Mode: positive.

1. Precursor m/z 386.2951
[67.056 : 16.81% | 81.070 : 35.99% = C6H9+ | 82.075 : 14.25% | 83.084 : 8.45% = C6H11+ | 85.029 : 24.60% = C4H5O2+ | 93.070 : 5.79% = C7H9+ | 95.086 : 100.00% = C7H11+ | 96.090 : 8.36% | 97.102 : 11.11% = C7H13+ | 99.987 : 6.56% | 109.101 : 88.43% = C8H13+ | 123.119 : 15.30% | 144.102 : 12.82% = C7H14NO2+ | 162.106 : 6.84% | 165.163 : 27.15% = C12H21+ | 175.126 : 7.22% | 183.173 : 10.16% = C12H23O+ | 229.108 : 27.44% = C11H17O5+ (C10H23N lost) | 231.129 : 8.73% | 271.970 : 5.60% | 305.141 : 6.27% | 386.291 : 30.40% = C21H40NO5+ (precursor)]
Best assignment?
Likely formula C21H39NO5 ([M+H]+, ion C21H40NO5+). Observed at 5.3 min.

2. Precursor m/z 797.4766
[109.100 : 8.65% = C8H13+ | 141.020 : 26.66% | 145.051 : 11.26% = C6H9O4+ | 159.030 : 13.00% | 163.061 : 27.12% = C6H11O5+ | 177.042 : 9.83% | 191.180 : 10.95% = C14H23+ | 201.165 : 8.95% | 203.180 : 24.21% = C15H23+ | 207.174 : 10.85% = C14H23O+ | 217.198 : 10.34% | 219.174 : 8.70% = C15H23O+ | 221.189 : 10.69% = C15H25O+ | 233.189 : 8.54% = C16H25O+ | 247.208 : 9.88% | 383.337 : 11.87% | 405.350 : 12.08% | 423.360 : 100.00% = C30H47O+ | 424.365 : 46.92% | 441.373 : 87.01% = C30H49O2+ | 442.377 : 29.08% | 599.400 : 17.55%]
Best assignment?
[M+H]+ of C42H68O14; a weak lead is Soyasaponin III, CC1(C)CC(O)C2(C)CCC3(C)C(=CCC4C5(C)CCC(OC6OC(C(=O)O)C(O)C(O)C6OC6OC(CO)C(O)C(O)C6O)C(C)(CO)C5CCC43C)C2C1 or something close to it. Likely class: Prenol lipids. Observed at 5.4 min.
Candidates for C42H68O14 [M+H]+, with the chance of each: Soyasaponin III, CC1(C)CC(O)C2(C)CCC3(C)C(=CCC4C5(C)CCC(OC6OC(C(=O)O)C(O)C(O)C6OC6OC(CO)C(O)C(O)C6O)C(C)(CO)C5CCC43C)C2C1 0.67; CC1(C)CC2C3=CCC4C5(C)CCC(OC6OC(C(=O)O)C(O)C(O)C6OC6OC(CO)C(O)C(O)C6O)C(C)(CO)C5CCC4(C)C3(C)CCC2(C)CC1O 0.07; none of these 0.26

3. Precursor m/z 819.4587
[89.060 : 2.58% = C4H9O2+ | 343.072 : 2.12% | 361.077 : 7.21% | 426.735 : 1.75% | 774.430 : 1.84% | 819.451 : 100.00% = C42H68NaO14+ (precursor)]
Identity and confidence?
Ion formula probably C42H68NaO14+. This scan alone may not settle the call. Observed at 5.4 min.
Candidates for C42H68O14 [M+Na]+, with the chance of each: Soyasaponin III, CC1(C)CC(O)C2(C)CCC3(C)C(=CCC4C5(C)CCC(OC6OC(C(=O)O)C(O)C(O)C6OC6OC(CO)C(O)C(O)C6O)C(C)(CO)C5CCC43C)C2C1 0.28; CC1(C)CC2C3=CCC4C5(C)CCC(OC6OC(C(=O)O)C(O)C(O)C6OC6OC(CO)C(O)C(O)C6O)C(C)(CO)C5CCC4(C)C3(C)CCC2(C)CC1O 0.05; none of these 0.67

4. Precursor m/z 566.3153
[159.116 : 1.05% = C12H15+ | 197.134 : 0.61% | 218.085 : 0.71% | 227.146 : 0.90% | 281.191 : 0.83% | 319.245 : 0.75% = C17H35O5+ | 337.250 : 1.20% | 413.268 : 1.43% | 490.291 : 1.68% | 491.298 : 1.00% | 492.302 : 0.82% = C29H43NNaO4+ (C2H2O3 lost) | 522.317 : 0.57% = C30H45NNaO5+ (CO2 lost) | 530.289 : 1.98% | 531.281 : 0.63% | 536.273 : 0.58% | 546.245 : 0.76% | 548.298 : 11.65% = C31H43NNaO6+ (H2O lost) | 549.302 : 6.04% | 550.309 : 0.58% | 564.252 : 0.66% | 564.358 : 0.65% | 566.308 : 100.00% = C31H45NNaO7+ (precursor)]
What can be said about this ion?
Likely formula C31H45NO7 ([M+Na]+, ion C31H45NNaO7+). This scan alone may not settle the call. Observed at 5.4 min.
Candidates for C31H45NO7 [M+Na]+, with the chance of each: CC(CCC(=O)Nc1ccc(O)c(C(=O)O)c1)C1CCC2C3C(O)CC4CC(O)CCC4(C)C3CC(O)C12C (in silico) 0.14; none of these 0.86

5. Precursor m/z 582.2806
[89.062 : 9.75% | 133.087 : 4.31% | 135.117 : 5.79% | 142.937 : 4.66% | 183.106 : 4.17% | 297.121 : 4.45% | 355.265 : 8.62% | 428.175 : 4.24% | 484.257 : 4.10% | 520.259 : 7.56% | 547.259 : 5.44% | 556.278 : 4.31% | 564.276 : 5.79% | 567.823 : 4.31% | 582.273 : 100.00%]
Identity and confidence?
Ion formula probably C31H45KNO7+. Another ion of the same compound would help confirm this. Observed at 5.4 min.

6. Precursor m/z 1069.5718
[145.050 : 21.01% = C6H9O4+ | 147.063 : 11.74% = C6H11O4+ | 217.198 : 8.86% | 309.111 : 5.34% = C19H17O4+ | 365.318 : 5.97% = C27H41+ | 405.350 : 18.48% = C30H45+ | 406.351 : 7.17% | 407.365 : 5.97% = C30H47+ | 423.362 : 100.00% = C30H47O+ | 424.365 : 32.54% | 425.373 : 11.04% = C30H49O+ | 441.379 : 12.37% | 567.407 : 37.52% | 568.407 : 17.36% | 582.391 : 8.36% | 585.420 : 9.42% | 586.429 : 5.90% | 599.397 : 16.44% | 617.412 : 7.17% | 743.418 : 5.83% = C38H63O14+ | 761.432 : 5.76% = C38H65O15+ | 762.445 : 5.55%]
What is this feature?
[M+H]+ of C54H84O21; a weak lead is Soyasaponin bg, CC1=C(O)C(=O)CC(OC2CC(C)(C)CC3C4=CCC5C6(C)CCC(OC7OC(C(=O)O)C(O)C(O)C7OC7OC(CO)C(O)C(O)C7OC7OC(C)C(O)C(O)C7O)C(C)(CO)C6CCC5(C)C4(C)CCC23C)O1 or something close to it. Observed at 5.6 min.
Candidates for C54H84O21 [M+H]+, with the chance of each: Soyasaponin bg, CC1=C(O)C(=O)CC(OC2CC(C)(C)CC3C4=CCC5C6(C)CCC(OC7OC(C(=O)O)C(O)C(O)C7OC7OC(CO)C(O)C(O)C7OC7OC(C)C(O)C(O)C7O)C(C)(CO)C6CCC5(C)C4(C)CCC23C)O1 0.67; none of these 0.33

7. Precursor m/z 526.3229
[121.102 : 18.87% = C9H13+ | 131.085 : 11.62% = C10H11+ | 136.040 : 19.03% = C7H6NO2+ | 145.102 : 13.42% = C11H13+ | 154.052 : 14.89% | 159.117 : 22.00% = C12H15+ | 173.136 : 12.32% | 175.112 : 9.67% = C12H15O+ | 199.147 : 20.43% = C15H19+ | 213.166 : 14.36% | 227.179 : 10.46% = C17H23+ | 236.095 : 17.40% | 319.241 : 14.82% = C24H31+ | 337.253 : 83.15% | 338.255 : 13.73% | 355.265 : 34.86% = C24H35O2+ (C7H9NO4 lost) | 356.264 : 18.02% | 472.288 : 12.87% | 490.297 : 48.83% = C31H40NO4+ (2 H2O lost) | 491.303 : 18.02% | 508.306 : 100.00% = C31H42NO5+ (H2O lost) | 509.307 : 41.26%]
What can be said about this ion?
Ion formula probably C31H44NO6+. Observed at 5.8 min.
Candidates for C31H43NO6 [M+H]+, with the chance of each: CC(CCC(=O)Nc1ccc(O)c(C(=O)O)c1)C1CCC2C3C(O)CC4CC(=O)CCC4(C)C3CCC12C (in silico) 0.17; none of these 0.83

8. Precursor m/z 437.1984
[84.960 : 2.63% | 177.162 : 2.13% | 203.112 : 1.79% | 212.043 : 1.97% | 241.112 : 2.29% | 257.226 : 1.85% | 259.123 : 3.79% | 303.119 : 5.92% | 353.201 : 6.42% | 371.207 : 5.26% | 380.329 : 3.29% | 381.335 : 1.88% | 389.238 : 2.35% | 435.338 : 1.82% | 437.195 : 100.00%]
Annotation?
Ion formula probably C24H30NaO6+. This scan alone may not settle the call. Observed at 5.8 min.

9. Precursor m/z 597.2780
[135.117 : 5.78% = C10H15+ | 162.114 : 5.22% | 208.078 : 4.91% | 253.132 : 6.26% = C16H17N2O+ | 269.132 : 4.67% = C21H17+ | 279.115 : 9.58% | 297.123 : 69.34% | 298.125 : 11.88% | 299.139 : 17.90% | 301.158 : 5.15% = C22H21O+ | 311.137 : 64.55% | 312.143 : 15.20% | 313.145 : 11.40% | 361.189 : 6.65% | 403.176 : 6.41% | 418.198 : 4.59% | 437.191 : 5.22% | 465.216 : 6.49% = C30H29N2O3+ (C4H8N2O3 lost) | 523.233 : 5.30% = C31H31N4O4+ (C3H6O2 lost) | 569.280 : 7.36% | 579.268 : 8.47% | 597.271 : 100.00% = C34H37N4O6+ (precursor)]
Identity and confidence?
Likely formula C34H36N4O6 ([M+H]+, ion C34H37N4O6+). Observed at 5.8 min.
Candidates for C34H36N4O6 [M+H]+, with the chance of each: C=CC1=C(C)C(C=c2[nH]c(=Cc3[nH]c(C=C4NC(=O)C(C)=C4C=C)c(C)c3CCC(=O)O)c(CCC(=O)OC)c2C)=NC1=O (in silico) 0.05; C=CC1=C(C)C(C=c2[nH]c(=Cc3[nH]c(C=C4NC(=O)C(C)=C4C=C)c(C)c3CCC(=O)OC)c(CCC(=O)O)c2C)=NC1=O (in silico) 0.05; none of these 0.90

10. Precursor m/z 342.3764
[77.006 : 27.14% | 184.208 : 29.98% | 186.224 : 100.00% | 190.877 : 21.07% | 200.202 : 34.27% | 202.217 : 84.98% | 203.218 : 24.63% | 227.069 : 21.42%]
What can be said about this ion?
Likely formula C22H48NO ([M]+, ion C22H48NO+). Observed at 5.9 min.

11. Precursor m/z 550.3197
[163.147 : 1.82% = C12H19+ | 168.039 : 1.60% | 190.100 : 1.63% | 339.274 : 1.58% | 341.273 : 2.00% | 493.313 : 1.52% | 496.348 : 1.58% | 532.301 : 23.67% = C31H43NNaO5+ (H2O lost) | 533.304 : 11.27% | 547.326 : 2.22% | 547.363 : 2.48% | 548.258 : 2.83% | 548.383 : 2.11% | 550.314 : 100.00% = C31H45NNaO6+ (precursor)]
Which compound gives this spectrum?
Likely formula C31H45NO6 ([M+Na]+, ion C31H45NNaO6+). Likely class: Steroids and steroid derivatives. This scan alone may not settle the call. Observed at 6.1 min.
Candidates for C31H45NO6 [M+Na]+, with the chance of each: CC(CCC(=O)Nc1ccc(O)c(C(=O)O)c1)C1CCC2C3CCC4CC(O)CCC4(C)C3CC(O)C12C (in silico) 0.12; CC(CCC(=O)Nc1ccc(O)c(C(=O)O)c1)C1CCC2C3C(O)CC4CC(O)CCC4(C)C3CCC12C 0.04; none of these 0.84

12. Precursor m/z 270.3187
[85.104 : 3.46% | 102.128 : 7.87% = C6H16N+ (C12H24 lost) | 119.085 : 3.21% | 121.103 : 3.42% | 155.065 : 2.82% | 184.209 : 4.66% | 186.222 : 47.34% = C12H28N+ (C6H12 lost) | 187.226 : 6.88% | 270.316 : 100.00% = C18H40N+ (precursor)]
What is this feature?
Ion formula probably C18H40N+. This scan alone may not settle the call. Observed at 6.1 min.

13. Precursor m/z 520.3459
[86.098 : 6.73% | 104.107 : 31.67% = C5H14NO+ | 125.000 : 5.56% = C2H6O4P+ | 184.074 : 100.00% | 185.076 : 6.60% | 258.110 : 2.21% | 337.276 : 2.75% | 502.330 : 3.95% | 520.340 : 12.52% = C26H51NO7P+ (precursor)]
Which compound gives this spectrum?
Likely formula C26H50NO7P ([M+H]+, ion C26H51NO7P+). Likely class: Glycerophospholipids. Observed at 6.3 min.

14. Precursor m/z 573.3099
[71.086 : 2.18% | 85.101 : 2.18% | 89.061 : 3.43% | 95.085 : 3.59% | 109.099 : 2.45% | 127.041 : 2.45% | 155.011 : 11.90% | 173.022 : 5.09% | 239.237 : 3.77% | 261.037 : 4.14% | 293.108 : 2.02% | 313.275 : 100.00% = C19H37O3+ | 314.278 : 16.31% | 315.273 : 2.08% | 315.292 : 2.21% | 316.289 : 2.15% | 317.065 : 2.85% | 335.074 : 2.58% | 401.287 : 3.16% | 561.305 : 2.30%]
Best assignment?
Likely the lipid LPI 16:0 (C25H49O12P, [M+H]+). Observed at 6.3 min.

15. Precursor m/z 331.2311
[91.054 : 22.05% = C7H7+ | 95.085 : 13.33% = C7H11+ | 105.070 : 57.47% = C8H9+ | 107.084 : 17.02% = C8H11+ | 123.045 : 31.49% | 133.102 : 34.45% = C10H13+ (C11H18O3 lost) | 137.061 : 17.02% = C8H9O2+ (C13H22O lost) | 145.101 : 13.10% = C11H13+ (C10H18O3 lost) | 147.117 : 14.07% = C11H15+ (C10H16O3 lost) | 175.111 : 22.16% = C12H15O+ (C9H16O2 lost) | 193.124 : 100.00% = C12H17O2+ (C9H14O lost) | 194.127 : 13.21% | 201.091 : 64.70% = C13H13O2+ (C8H18O lost) | 207.134 : 12.12% | 217.122 : 15.81% = C14H17O2+ (C7H14O lost) | 225.127 : 16.91% | 231.138 : 25.68% = C15H19O2+ (C6H12O lost) | 232.138 : 12.06% | 243.136 : 15.41% = C16H19O2+ (C5H12O lost) | 257.155 : 30.22% = C17H21O2+ (C4H10O lost) | 271.169 : 17.31% = C18H23O2+ (C3H8O lost) | 313.215 : 41.48% = C21H29O2+ (H2O lost)]
Which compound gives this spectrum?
[M+H]+ of C21H30O3; a weak lead is 11-Hydroxy-THC, CCCCCc1cc(O)c2c(c1)OC(C)(C)C1CCC(CO)=CC21 or something close to it. Observed at 6.6 min.
Candidates for C21H30O3 [M+H]+, with the chance of each: 11-Hydroxy-THC, CCCCCc1cc(O)c2c(c1)OC(C)(C)C1CCC(CO)=CC21 0.35; 7-Hydroxycannabidiol, C=C(C)C1CCC(CO)=CC1c1c(O)cc(CCCCC)cc1O 0.18; 8-Hydroxy-delta-9-THC, CCCCCc1cc(O)c2c(c1)OC(C)(C)C1CC(O)C(C)=CC21 0.11; 6beta-hydroxycannabidiol, C=C(C)C1CC(O)C(C)=CC1c1c(O)cc(CCCCC)cc1O 0.09; CCCCCc1cc(O)c2c(c1)OC(C)(C)C1CC=C(C)C(O)C21 0.04; none of these 0.23

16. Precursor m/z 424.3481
[85.029 : 100.00% = C4H5O2+ | 86.032 : 8.49% | 133.099 : 9.23% = C10H13+ | 144.106 : 9.98% | 317.174 : 6.71% | 424.343 : 33.59% = C25H46NO4+ (precursor)]
Annotation?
Ion formula probably C25H46NO4+. This scan alone may not settle the call. Observed at 6.6 min.

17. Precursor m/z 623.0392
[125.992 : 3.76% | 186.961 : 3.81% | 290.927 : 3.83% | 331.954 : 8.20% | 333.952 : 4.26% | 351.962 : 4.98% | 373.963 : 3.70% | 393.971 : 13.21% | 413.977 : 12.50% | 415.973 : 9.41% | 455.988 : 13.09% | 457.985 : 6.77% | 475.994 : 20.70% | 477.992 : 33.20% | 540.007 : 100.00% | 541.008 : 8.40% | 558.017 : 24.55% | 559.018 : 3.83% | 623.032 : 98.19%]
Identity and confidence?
Reads as inorganic or metal-containing ion. This scan alone may not settle the call. Observed at 6.6 min.

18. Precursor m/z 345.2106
[91.054 : 12.92% = C7H7+ | 105.070 : 10.58% = C8H9+ | 119.086 : 41.04% = C9H11+ | 123.044 : 33.59% = C7H7O2+ | 137.060 : 9.12% = C8H9O2+ | 147.082 : 9.05% | 161.060 : 16.65% = C10H9O2+ (C11H20O2 lost) | 161.097 : 19.42% = C11H13O+ (C10H16O3 lost) | 165.090 : 9.61% = C10H13O2+ (C11H16O2 lost) | 187.077 : 35.13% | 193.122 : 100.00% = C12H17O2+ (C9H12O2 lost) | 194.126 : 13.55% | 207.140 : 8.50% | 217.123 : 27.05% = C14H17O2+ (C7H12O2 lost) | 228.116 : 10.74% | 229.122 : 20.70% = C15H17O2+ (C6H12O2 lost) | 231.138 : 24.79% = C15H19O2+ (C6H10O2 lost) | 243.138 : 10.49% = C16H19O2+ (C5H10O2 lost) | 257.115 : 9.70% = C16H17O3+ (C5H12O lost) | 257.154 : 17.38% = C17H21O2+ (C4H8O2 lost) | 299.201 : 53.08% = C20H27O2+ (CH2O2 lost) | 327.195 : 18.46% = C21H27O3+ (H2O lost)]
Best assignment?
Tentatively 11-Nor-9-carboxy-.DELTA.9-THC, CCCCCc1cc(O)c2c(c1)OC(C)(C)C1CCC(C(=O)O)=CC21 (C21H28O4, [M+H]+). Observed at 6.6 min.
Candidates for C21H28O4 [M+H]+, with the chance of each: 11-Nor-9-carboxy-.DELTA.9-THC, CCCCCc1cc(O)c2c(c1)OC(C)(C)C1CCC(C(=O)O)=CC21 0.56; C=C(C)C1CCC(C(=O)O)=CC1c1c(O)cc(CCCCC)cc1O 0.14; none of these 0.30

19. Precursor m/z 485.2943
[69.070 : 5.11% = C5H9+ | 85.102 : 5.86% = C6H13+ | 86.107 : 8.33% | 93.070 : 6.30% = C7H9+ | 98.985 : 9.99% = H4O4P+ | 104.108 : 6.01% | 109.101 : 5.48% = C8H13+ | 155.011 : 13.51% | 173.025 : 8.41% | 179.071 : 4.50% = C10H11O3+ | 184.076 : 11.94% | 313.273 : 100.00% = C19H37O3+ (C3H9O6P lost) | 314.278 : 30.40% | 315.279 : 6.46% | 326.306 : 5.86% | 369.189 : 4.28% | 389.168 : 6.38% | 429.158 : 5.48%]
Which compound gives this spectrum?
Tentatively the lipid LPG 16:0 (C22H45O9P, [M+H]+). This scan alone may not settle the call. Observed at 6.7 min.

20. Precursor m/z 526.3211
[71.085 : 4.99% = C5H11+ | 85.102 : 9.29% = C6H13+ | 86.099 : 9.48% | 88.040 : 10.47% = C3H6NO2+ | 95.087 : 5.24% | 98.986 : 10.35% | 106.049 : 6.55% = C3H8NO3+ | 124.999 : 8.98% = C2H6O4P+ | 127.119 : 4.49% | 155.011 : 15.39% | 173.019 : 4.43% = C3H10O6P+ | 184.074 : 69.38% | 185.079 : 4.30% | 189.965 : 4.11% | 194.935 : 6.67% | 223.163 : 3.93% | 341.305 : 100.00% = C21H41O3+ (C3H8NO6P lost) | 342.310 : 20.76% | 354.302 : 6.73% | 355.309 : 4.55%]
What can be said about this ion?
Likely the lipid LPS 18:0 (C24H48NO9P, [M+H]+). Observed at 7.0 min.

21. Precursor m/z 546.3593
[104.107 : 35.35% = C5H14NO+ | 146.983 : 19.69% | 184.071 : 9.89% | 212.048 : 5.40% | 224.941 : 5.49% | 305.188 : 6.38% = C15H30O4P+ | 341.306 : 22.66% | 487.279 : 100.00% = C23H45NaO7P+ (C3H9N lost) | 488.282 : 28.42% | 489.280 : 7.20% | 527.314 : 6.38% | 546.351 : 8.81% = C26H54NNaO7P+ (precursor)]
Best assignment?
Likely the lipid LPC 18:0 (C26H54NO7P, [M+Na]+). Another ion of the same compound would help confirm this. Observed at 7.1 min.

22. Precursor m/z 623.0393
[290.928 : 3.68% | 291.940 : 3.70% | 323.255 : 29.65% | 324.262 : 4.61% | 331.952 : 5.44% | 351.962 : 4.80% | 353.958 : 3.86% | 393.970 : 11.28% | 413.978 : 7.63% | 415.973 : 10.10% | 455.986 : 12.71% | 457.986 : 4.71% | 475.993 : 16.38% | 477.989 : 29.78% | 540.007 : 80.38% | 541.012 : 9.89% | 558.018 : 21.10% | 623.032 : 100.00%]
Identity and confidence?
Reads as inorganic or metal-containing ion. This scan alone may not settle the call. Observed at 7.1 min.

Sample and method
Source: Homo sapiens
Mass spectrometer: maXis
Preparation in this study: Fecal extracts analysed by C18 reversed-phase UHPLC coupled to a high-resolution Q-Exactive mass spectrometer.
Clinical group: ulcerative colitis
Material: feces
Title: IBD Severity Part 2 Human Samples
Tags: Human, IBD, Fecal, Serum
